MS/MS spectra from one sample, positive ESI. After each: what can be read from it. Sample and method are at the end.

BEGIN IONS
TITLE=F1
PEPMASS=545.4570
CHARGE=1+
57.0707 55 C4H9+
67.0550 50 C5H7+
69.0706 34 C5H9+
71.0863 57 C5H11+
79.0549 30 C6H7+
81.0706 76 C6H9+
85.1018 32 C6H13+
93.0705 46 C7H9+
95.0861 82 C7H11+
107.0860 32 C8H11+
109.1016 45 C8H13+
121.1015 43 C9H13+
135.1171 30 C10H15+
545.4574 100 precursor
END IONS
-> Best ion formula, uncertain: C35H61O4+. It comes off at 13.2 min.

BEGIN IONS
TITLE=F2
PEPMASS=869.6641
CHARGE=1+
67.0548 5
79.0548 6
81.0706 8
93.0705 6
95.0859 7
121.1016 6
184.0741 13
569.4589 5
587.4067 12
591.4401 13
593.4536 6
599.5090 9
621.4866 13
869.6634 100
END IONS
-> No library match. No confident formula. Low-mass fragments fit 121.1016 C9H13+, 95.0859 C7H11+, 93.0705 C7H9+, 81.0706 C6H9+, 79.0548 C6H7+, 67.0548 C5H7+. It comes off at 13.4 min.

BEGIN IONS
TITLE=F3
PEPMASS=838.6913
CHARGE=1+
67.0548 49 C5H7+
69.0704 24 C5H9+
79.0550 41 C6H7+
81.0706 51 C6H9+
91.0546 28 C7H7+
93.0704 45 C7H9+
95.0861 54 C7H11+
109.1014 27 C8H13+
121.1016 48 C9H13+
135.1171 25 C10H15+
161.1329 32 C12H17+
215.1782 55
215.1996 51
264.2687 100 C18H34N+
END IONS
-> The ion is C53H92NO6+. Class: Glycerolipids. This scan alone may not settle the call. It comes off at 13.3 min.

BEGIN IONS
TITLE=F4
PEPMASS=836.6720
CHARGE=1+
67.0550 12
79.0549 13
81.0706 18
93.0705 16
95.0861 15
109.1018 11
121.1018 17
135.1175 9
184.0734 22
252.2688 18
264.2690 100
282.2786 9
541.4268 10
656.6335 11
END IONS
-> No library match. No confident formula. Low-mass fragments fit 135.1175 C10H15+, 121.1018 C9H13+, 109.1018 C8H13+, 95.0861 C7H11+, 93.0705 C7H9+, 81.0706 C6H9+, 79.0549 C6H7+, 67.0550 C5H7+. It comes off at 12.7 min.

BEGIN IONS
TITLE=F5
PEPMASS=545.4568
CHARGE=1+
57.0706 74 C4H9+
67.0549 50 C5H7+
69.0705 31 C5H9+
71.0862 60 C5H11+
79.0548 48 C6H7+
81.0705 73 C6H9+
83.0862 34 C6H11+
85.1018 39 C6H13+
93.0704 64 C7H9+
95.0861 88 C7H11+
109.1016 48 C8H13+
121.1015 62 C9H13+
135.1170 30 C10H15+
545.4573 100 precursor
END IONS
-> Best ion formula, uncertain: C35H61O4+. It comes off at 13.6 min.

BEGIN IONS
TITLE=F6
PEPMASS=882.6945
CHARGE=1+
86.0971 8 C5H12N+
125.0004 3
184.0737 100 C5H15NO4P+
882.7010 24 precursor
END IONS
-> Best ion formula, uncertain: C51H97NO8P+. Class: Glycerophospholipids. It comes off at 12.6 min.

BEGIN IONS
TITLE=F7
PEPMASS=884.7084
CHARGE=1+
86.0971 5 C5H12N+
125.0006 2
184.0737 100 C5H15NO4P+
END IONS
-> Ion C51H99NO8P+, likely [M+H]+ of C51H98NO8P; structure open. Class: Glycerophospholipids. It comes off at 13.0 min.

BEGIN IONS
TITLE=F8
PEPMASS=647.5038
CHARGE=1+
67.0550 94 C5H7+
79.0549 67 C6H7+
81.0706 100 C6H9+
91.0549 59 C7H7+
93.0705 82 C7H9+
95.0861 87 C7H11+
105.0704 44 C8H9+
107.0861 43 C8H11+
109.1017 39 C8H13+
119.0859 46 C9H11+
121.1016 44 C9H13+
131.0859 37 C10H11+
278.2846 59
647.5040 49 precursor
END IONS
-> Ion C43H67O4+, likely [M+H-H2O]+ of C43H68O5; structure open. It comes off at 13.4 min.

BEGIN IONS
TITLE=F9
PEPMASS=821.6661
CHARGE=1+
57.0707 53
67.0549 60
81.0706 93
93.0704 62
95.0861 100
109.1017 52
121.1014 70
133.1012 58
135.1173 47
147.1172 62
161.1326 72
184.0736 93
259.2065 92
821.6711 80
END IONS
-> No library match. No confident formula. Low-mass fragments fit 161.1326 C12H17+, 147.1172 C11H15+, 135.1173 C10H15+, 133.1012 C10H13+, 121.1014 C9H13+, 109.1017 C8H13+, 95.0861 C7H11+, 93.0704 C7H9+, 81.0706 C6H9+, 67.0549 C5H7+, 57.0707 C4H9+. It comes off at 13.3 min.

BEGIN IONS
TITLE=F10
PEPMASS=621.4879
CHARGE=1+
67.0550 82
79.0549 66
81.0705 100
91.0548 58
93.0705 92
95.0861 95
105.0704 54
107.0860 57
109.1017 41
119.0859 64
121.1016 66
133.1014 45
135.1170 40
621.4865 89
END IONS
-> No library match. No confident formula. Low-mass fragments fit 135.1170 C10H15+, 133.1014 C10H13+, 121.1016 C9H13+, 119.0859 C9H11+, 109.1017 C8H13+, 107.0860 C8H11+, 105.0704 C8H9+, 95.0861 C7H11+, 93.0705 C7H9+, 91.0548 C7H7+, 81.0705 C6H9+, 79.0549 C6H7+, 67.0550 C5H7+. It comes off at 13.2 min.

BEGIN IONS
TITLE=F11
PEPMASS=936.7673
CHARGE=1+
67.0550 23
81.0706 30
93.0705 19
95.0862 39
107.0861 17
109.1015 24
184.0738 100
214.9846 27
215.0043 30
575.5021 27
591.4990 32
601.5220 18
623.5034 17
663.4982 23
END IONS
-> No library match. No confident formula. Low-mass fragments fit 109.1015 C8H13+, 107.0861 C8H11+, 95.0862 C7H11+, 93.0705 C7H9+, 81.0706 C6H9+, 67.0550 C5H7+. It comes off at 13.0 min.

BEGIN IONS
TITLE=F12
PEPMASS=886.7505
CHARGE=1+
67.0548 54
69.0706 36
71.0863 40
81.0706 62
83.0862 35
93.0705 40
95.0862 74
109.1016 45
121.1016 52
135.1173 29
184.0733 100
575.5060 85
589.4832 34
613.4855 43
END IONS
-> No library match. No confident formula. Low-mass fragments fit 135.1173 C10H15+, 121.1016 C9H13+, 109.1016 C8H13+, 95.0862 C7H11+, 93.0705 C7H9+, 83.0862 C6H11+, 81.0706 C6H9+, 71.0863 C5H11+, 69.0706 C5H9+, 67.0548 C5H7+. It comes off at 13.0 min.

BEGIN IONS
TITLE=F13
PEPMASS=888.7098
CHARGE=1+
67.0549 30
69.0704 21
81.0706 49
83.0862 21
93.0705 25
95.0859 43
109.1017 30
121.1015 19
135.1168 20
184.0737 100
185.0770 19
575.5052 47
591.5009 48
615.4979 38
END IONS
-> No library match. No confident formula. Low-mass fragments fit 135.1168 C10H15+, 121.1015 C9H13+, 109.1017 C8H13+, 95.0859 C7H11+, 93.0705 C7H9+, 83.0862 C6H11+, 81.0706 C6H9+, 69.0704 C5H9+, 67.0549 C5H7+. The spectrum may be mixed. It comes off at 13.3 min.

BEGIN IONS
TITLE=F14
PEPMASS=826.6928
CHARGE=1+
67.0551 54 C5H7+
69.0705 45 C5H9+
79.0548 35 C6H7+
81.0707 73 C6H9+
83.0862 46 C6H11+
93.0708 63 C7H9+
95.0860 95 C7H11+
109.1018 52 C8H13+
119.0859 41 C9H11+
121.1013 51 C9H13+
123.1173 40 C9H15+
215.2228 49
215.2426 58
561.4893 100 C36H65O4+
END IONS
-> Ion C52H92NO6+, likely [M+NH4]+ of C52H88O6; structure open. Class: Glycerolipids. It comes off at 13.4 min.

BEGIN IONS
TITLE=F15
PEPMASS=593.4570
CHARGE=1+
67.0549 87 C5H7+
79.0549 78 C6H7+
81.0705 90 C6H9+
91.0549 85 C7H7+
93.0705 100 C7H9+
95.0861 86 C7H11+
105.0704 71 C8H9+
107.0859 56 C8H11+
109.1016 40 C8H13+
119.0859 77 C9H11+
121.1016 70 C9H13+
133.1013 51 C10H13+
161.1327 42 C12H17+
593.4507 48
END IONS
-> Ion C39H61O4+, likely [M+H-H2O]+ of C39H62O5; structure open. It comes off at 13.1 min.

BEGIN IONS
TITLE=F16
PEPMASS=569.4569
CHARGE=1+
67.0550 83 C5H7+
69.0706 46 C5H9+
79.0549 57 C6H7+
81.0706 100 C6H9+
83.0862 46 C6H11+
91.0549 56 C7H7+
93.0705 72 C7H9+
95.0861 82 C7H11+
105.0705 43 C8H9+
107.0861 38 C8H11+
119.0860 42 C9H11+
121.1016 72 C9H13+
135.1171 43 C10H15+
569.4563 61 precursor
END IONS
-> Best ion formula, uncertain: C37H61O4+. It comes off at 13.3 min.

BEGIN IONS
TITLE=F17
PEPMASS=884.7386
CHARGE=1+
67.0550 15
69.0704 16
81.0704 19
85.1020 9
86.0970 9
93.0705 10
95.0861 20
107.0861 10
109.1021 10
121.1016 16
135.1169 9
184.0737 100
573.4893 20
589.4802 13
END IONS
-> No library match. No confident formula. Low-mass fragments fit 135.1169 C10H15+, 121.1016 C9H13+, 109.1021 C8H13+, 107.0861 C8H11+, 95.0861 C7H11+, 93.0705 C7H9+, 86.0970 C5H12N+, 85.1020 C6H13+, 81.0704 C6H9+, 69.0704 C5H9+, 67.0550 C5H7+. It comes off at 12.7 min.

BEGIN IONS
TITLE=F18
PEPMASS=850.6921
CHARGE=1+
67.0549 27 C5H7+
79.0549 15 C6H7+
81.0704 33 C6H9+
93.0705 23 C7H9+
95.0861 31 C7H11+
107.0861 16 C8H11+
109.1016 19 C8H13+
119.0858 13 C9H11+
121.1014 30 C9H13+
135.1172 18 C10H15+
147.1169 13 C11H15+
264.2688 100 C18H34N+
278.2844 11 C19H36N+
555.4428 26 C36H59O4+
END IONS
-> Best ion formula, uncertain: C54H92NO6+. It comes off at 12.9 min.

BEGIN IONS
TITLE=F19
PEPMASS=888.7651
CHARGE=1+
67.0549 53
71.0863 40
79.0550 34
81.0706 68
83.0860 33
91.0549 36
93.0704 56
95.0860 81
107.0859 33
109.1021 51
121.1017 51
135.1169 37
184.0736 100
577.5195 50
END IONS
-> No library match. No confident formula. Low-mass fragments fit 135.1169 C10H15+, 121.1017 C9H13+, 109.1021 C8H13+, 107.0859 C8H11+, 95.0860 C7H11+, 93.0704 C7H9+, 91.0549 C7H7+, 83.0860 C6H11+, 81.0706 C6H9+, 79.0550 C6H7+, 71.0863 C5H11+, 67.0549 C5H7+. The spectrum may be mixed. It comes off at 13.4 min.

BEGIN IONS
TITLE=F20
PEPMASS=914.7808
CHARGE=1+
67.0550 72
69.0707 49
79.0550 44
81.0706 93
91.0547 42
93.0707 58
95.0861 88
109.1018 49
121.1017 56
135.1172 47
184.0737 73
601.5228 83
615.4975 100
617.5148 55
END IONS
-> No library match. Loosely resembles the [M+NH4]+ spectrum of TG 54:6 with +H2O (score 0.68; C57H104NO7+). No confident formula. Low-mass fragments fit 135.1172 C10H15+, 121.1017 C9H13+, 109.1018 C8H13+, 95.0861 C7H11+, 93.0707 C7H9+, 91.0547 C7H7+, 81.0706 C6H9+, 79.0550 C6H7+, 69.0707 C5H9+, 67.0550 C5H7+. It comes off at 13.3 min.

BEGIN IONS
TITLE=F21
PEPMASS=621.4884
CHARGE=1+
67.0550 87 C5H7+
79.0549 70 C6H7+
81.0706 92 C6H9+
91.0549 62 C7H7+
93.0705 100 C7H9+
95.0861 90 C7H11+
105.0705 61 C8H9+
107.0860 57 C8H11+
109.1017 43 C8H13+
119.0860 58 C9H11+
121.1016 64 C9H13+
133.1015 48 C10H13+
214.9802 47
621.4888 79 precursor
END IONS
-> Best ion formula, uncertain: C41H65O4+. It comes off at 13.0 min.

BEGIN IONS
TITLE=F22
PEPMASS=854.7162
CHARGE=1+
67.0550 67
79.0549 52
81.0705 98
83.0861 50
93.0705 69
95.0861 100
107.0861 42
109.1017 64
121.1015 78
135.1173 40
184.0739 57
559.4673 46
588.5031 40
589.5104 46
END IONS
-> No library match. No confident formula. Low-mass fragments fit 135.1173 C10H15+, 121.1015 C9H13+, 109.1017 C8H13+, 107.0861 C8H11+, 95.0861 C7H11+, 93.0705 C7H9+, 83.0861 C6H11+, 81.0705 C6H9+, 79.0549 C6H7+, 67.0550 C5H7+. It comes off at 13.5 min.

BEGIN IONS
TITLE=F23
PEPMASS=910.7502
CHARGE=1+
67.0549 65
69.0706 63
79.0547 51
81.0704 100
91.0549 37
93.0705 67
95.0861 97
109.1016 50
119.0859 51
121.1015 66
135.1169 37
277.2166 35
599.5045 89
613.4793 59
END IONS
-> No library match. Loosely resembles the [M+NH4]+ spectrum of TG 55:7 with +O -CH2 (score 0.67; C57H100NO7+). No confident formula. Low-mass fragments fit 135.1169 C10H15+, 121.1015 C9H13+, 119.0859 C9H11+, 109.1016 C8H13+, 95.0861 C7H11+, 93.0705 C7H9+, 91.0549 C7H7+, 81.0704 C6H9+, 79.0547 C6H7+, 69.0706 C5H9+, 67.0549 C5H7+. It comes off at 12.7 min.

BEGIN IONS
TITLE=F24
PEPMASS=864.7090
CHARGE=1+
67.0551 35 C5H7+
71.0863 61 C5H11+
79.0548 29 C6H7+
81.0706 63 C6H9+
83.0862 29 C6H11+
93.0706 32 C7H9+
95.0862 77 C7H11+
107.0858 26 C8H11+
109.1019 37 C8H13+
121.1017 40 C9H13+
147.1173 32 C11H15+
279.2332 29 C18H31O2+
551.5043 94 C35H67O4+
591.5003 100 C37H67O5+
END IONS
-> Best ion formula, uncertain: C55H94NO6+. The spectrum may be mixed. It comes off at 13.5 min.

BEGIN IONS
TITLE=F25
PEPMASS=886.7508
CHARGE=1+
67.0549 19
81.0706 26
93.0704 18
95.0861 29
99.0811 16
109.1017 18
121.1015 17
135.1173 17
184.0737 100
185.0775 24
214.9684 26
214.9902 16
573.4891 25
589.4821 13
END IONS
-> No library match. No confident formula. Low-mass fragments fit 135.1173 C10H15+, 121.1015 C9H13+, 109.1017 C8H13+, 99.0811 C6H11O+, 95.0861 C7H11+, 93.0704 C7H9+, 81.0706 C6H9+, 67.0549 C5H7+. It comes off at 12.8 min.

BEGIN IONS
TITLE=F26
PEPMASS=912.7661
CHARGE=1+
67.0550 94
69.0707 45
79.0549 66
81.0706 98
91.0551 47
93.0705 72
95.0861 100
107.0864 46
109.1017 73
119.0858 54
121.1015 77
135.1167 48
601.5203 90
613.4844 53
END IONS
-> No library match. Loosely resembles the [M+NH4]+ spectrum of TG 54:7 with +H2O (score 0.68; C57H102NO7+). No confident formula. Low-mass fragments fit 121.1015 C9H13+, 119.0858 C9H11+, 109.1017 C8H13+, 107.0864 C8H11+, 95.0861 C7H11+, 93.0705 C7H9+, 91.0551 C7H7+, 81.0706 C6H9+, 79.0549 C6H7+, 69.0707 C5H9+, 67.0550 C5H7+. It comes off at 13.1 min.

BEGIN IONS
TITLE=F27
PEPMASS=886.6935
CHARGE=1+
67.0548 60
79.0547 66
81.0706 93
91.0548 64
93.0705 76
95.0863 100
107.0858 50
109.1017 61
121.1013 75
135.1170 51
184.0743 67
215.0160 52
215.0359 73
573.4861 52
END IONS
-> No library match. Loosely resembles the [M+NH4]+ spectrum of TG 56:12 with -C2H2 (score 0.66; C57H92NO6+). No confident formula. Low-mass fragments fit 135.1170 C10H15+, 121.1013 C9H13+, 109.1017 C8H13+, 107.0858 C8H11+, 95.0863 C7H11+, 93.0705 C7H9+, 91.0548 C7H7+, 81.0706 C6H9+, 79.0547 C6H7+, 67.0548 C5H7+. It comes off at 12.7 min.

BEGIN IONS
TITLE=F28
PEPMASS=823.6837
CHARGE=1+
67.0549 68 C5H7+
69.0706 49 C5H9+
81.0705 100 C6H9+
83.0861 50 C6H11+
93.0705 52 C7H9+
95.0861 89 C7H11+
109.1017 79 C8H13+
121.1016 60 C9H13+
133.1012 49 C10H13+
147.1172 54 C11H15+
161.1333 63 C12H17+
231.1749 54 C16H23O+
259.2062 61 C18H27O+
823.6827 54 precursor
END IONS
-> Best ion formula, uncertain: C53H91O6+. This ion alone may not settle the call. It comes off at 13.7 min.

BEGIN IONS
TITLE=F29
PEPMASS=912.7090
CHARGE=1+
67.0549 81 C5H7+
79.0550 49 C6H7+
81.0706 100 C6H9+
91.0546 39 C7H7+
93.0704 73 C7H9+
95.0860 88 C7H11+
109.1016 52 C8H13+
121.1016 58 C9H13+
135.1172 52 C10H15+
214.9889 61
215.0094 40
599.5018 45
601.5203 42 C39H69O4+
613.4870 49 C39H65O5+
END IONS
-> Best ion formula, uncertain: C59H94NO6+. The spectrum may be mixed. It comes off at 13.0 min.

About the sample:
Sample origin: Danio rerio
Acquired on: Thermo Q Exactive HF-X Orbitrap
Preparation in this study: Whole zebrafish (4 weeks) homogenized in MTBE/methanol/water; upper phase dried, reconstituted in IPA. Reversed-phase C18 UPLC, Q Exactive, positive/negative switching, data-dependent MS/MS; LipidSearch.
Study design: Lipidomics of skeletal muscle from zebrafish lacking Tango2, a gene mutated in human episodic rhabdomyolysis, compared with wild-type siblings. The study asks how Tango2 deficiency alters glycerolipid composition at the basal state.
Material: muscle
Genotype: wild type
Time: 4 weeks
Method: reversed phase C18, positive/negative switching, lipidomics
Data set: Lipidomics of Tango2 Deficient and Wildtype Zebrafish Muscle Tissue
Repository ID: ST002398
